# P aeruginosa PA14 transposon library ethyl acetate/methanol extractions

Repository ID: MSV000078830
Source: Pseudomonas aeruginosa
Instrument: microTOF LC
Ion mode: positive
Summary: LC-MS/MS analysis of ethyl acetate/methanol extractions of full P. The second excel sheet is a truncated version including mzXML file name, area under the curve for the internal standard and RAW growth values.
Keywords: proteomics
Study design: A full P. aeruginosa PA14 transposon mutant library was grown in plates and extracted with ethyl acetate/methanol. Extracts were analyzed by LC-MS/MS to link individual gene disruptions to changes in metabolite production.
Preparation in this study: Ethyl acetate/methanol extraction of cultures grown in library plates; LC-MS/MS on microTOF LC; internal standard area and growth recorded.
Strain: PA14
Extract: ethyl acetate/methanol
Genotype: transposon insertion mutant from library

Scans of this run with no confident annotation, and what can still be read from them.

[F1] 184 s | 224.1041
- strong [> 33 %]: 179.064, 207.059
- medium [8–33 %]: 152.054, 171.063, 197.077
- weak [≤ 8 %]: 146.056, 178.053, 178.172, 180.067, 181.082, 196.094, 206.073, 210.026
Ion formula probably C13H11N4+. What was isolated is the M+1 isotope of that ion.

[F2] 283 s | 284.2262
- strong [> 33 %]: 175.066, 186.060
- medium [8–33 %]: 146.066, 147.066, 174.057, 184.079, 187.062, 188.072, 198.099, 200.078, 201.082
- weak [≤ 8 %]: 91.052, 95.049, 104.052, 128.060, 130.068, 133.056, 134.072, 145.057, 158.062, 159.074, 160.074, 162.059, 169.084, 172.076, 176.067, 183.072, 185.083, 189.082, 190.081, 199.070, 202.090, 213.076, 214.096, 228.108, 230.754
Probably not a sample metabolite as such: calcium adduct ion, CaC15H34NO+.

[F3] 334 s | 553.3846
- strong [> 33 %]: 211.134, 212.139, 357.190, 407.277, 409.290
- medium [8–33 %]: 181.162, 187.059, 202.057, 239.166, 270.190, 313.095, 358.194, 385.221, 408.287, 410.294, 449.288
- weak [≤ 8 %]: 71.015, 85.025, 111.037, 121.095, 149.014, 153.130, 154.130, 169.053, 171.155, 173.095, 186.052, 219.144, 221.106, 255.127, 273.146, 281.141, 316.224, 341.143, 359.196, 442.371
Ion formula probably C33H54NaO5+. Another ion of the same compound would help confirm this.
Peak assignments: 281.141 C15H21O5+; 239.166 C14H23O3+; 211.134 C12H19O3+; 85.025 C2H6NaO2+

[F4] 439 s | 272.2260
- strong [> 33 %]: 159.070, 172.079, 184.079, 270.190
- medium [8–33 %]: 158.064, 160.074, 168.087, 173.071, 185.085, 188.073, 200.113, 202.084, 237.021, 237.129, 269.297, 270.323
Ion formula probably C15H30NO3+. A better scan would help confirm this. Much of the strong signal is not assigned to this ion.

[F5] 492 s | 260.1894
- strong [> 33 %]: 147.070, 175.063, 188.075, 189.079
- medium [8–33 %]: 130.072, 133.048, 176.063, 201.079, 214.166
Probably not a sample metabolite as such: calcium adduct ion, CaC12H30NO2+.
